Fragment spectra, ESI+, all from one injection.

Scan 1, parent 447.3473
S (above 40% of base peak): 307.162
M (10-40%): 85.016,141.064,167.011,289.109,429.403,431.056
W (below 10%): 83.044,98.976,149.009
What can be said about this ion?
Ion formula probably C28H47O4+. A better scan would help confirm this. Some main peaks are unassigned, so the spectrum may be mixed. Elutes at 2576 s.

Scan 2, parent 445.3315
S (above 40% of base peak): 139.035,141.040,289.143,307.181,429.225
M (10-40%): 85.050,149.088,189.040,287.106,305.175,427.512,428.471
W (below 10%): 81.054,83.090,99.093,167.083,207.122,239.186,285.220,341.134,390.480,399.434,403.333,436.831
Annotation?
Ion formula probably C28H45O4+. Some main peaks are unassigned, so the spectrum may be mixed. Elutes at 2580 s.

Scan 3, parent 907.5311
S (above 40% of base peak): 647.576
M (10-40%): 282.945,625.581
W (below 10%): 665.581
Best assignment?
Ion C47H81NaO13P+, likely [M+Na]+ of C47H81O13P; structure open. Likely class: Glycerophospholipids. A better scan would help confirm this. Elutes at 2582 s.

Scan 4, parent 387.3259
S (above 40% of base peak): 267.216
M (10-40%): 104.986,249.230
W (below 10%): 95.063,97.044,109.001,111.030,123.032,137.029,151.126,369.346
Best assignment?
Composition C26H43O2+; not identified further. A better scan would help confirm this. Some main peaks are unassigned, so the spectrum may be mixed. Elutes at 2594 s.

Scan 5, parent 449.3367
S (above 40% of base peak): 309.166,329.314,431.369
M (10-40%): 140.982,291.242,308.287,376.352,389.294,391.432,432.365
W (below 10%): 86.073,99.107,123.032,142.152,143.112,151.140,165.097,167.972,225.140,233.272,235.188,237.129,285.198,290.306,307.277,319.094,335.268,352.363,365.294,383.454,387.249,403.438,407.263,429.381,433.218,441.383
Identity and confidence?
Ion formula probably C26H45N2O4+. A better scan would help confirm this. Some main peaks are unassigned, so the spectrum may be mixed. Elutes at 2595 s.

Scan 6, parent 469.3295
S (above 40% of base peak): 329.211 [C21H29O3+],451.318 [C28H44NaO3+]
M (10-40%): 330.240,461.117
W (below 10%): 151.075,171.032,174.970,297.180,315.171,323.394,351.331,384.136,395.258 [C24H36NaO3+],409.304,410.680,413.361
What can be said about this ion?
Ion formula probably C28H46NaO4+. Another ion of the same compound would help confirm this. Elutes at 2598 s.

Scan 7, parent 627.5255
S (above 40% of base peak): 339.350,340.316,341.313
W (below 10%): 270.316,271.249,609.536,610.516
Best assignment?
Ion formula probably C41H69O4+. What was isolated is the M+2 isotope of that ion. Elutes at 2605 s.

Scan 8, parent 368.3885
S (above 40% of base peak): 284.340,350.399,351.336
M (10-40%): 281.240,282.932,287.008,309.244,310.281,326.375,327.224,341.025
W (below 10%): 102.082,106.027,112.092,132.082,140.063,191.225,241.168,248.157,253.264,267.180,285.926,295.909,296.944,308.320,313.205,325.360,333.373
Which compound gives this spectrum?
Ion formula probably C24H50NO+. A better scan would help confirm this. Elutes at 2609 s.

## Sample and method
Sample origin: Homo sapiens
Instrument: LTQ Orbitrap Velos
Study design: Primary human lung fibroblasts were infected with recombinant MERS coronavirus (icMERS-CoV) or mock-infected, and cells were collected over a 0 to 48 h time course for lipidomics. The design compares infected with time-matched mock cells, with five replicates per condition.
Material: primary lung fibroblasts
Method: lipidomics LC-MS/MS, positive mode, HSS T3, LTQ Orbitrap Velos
Treatment: icMERS-CoV infection
Time: 12 h
Project: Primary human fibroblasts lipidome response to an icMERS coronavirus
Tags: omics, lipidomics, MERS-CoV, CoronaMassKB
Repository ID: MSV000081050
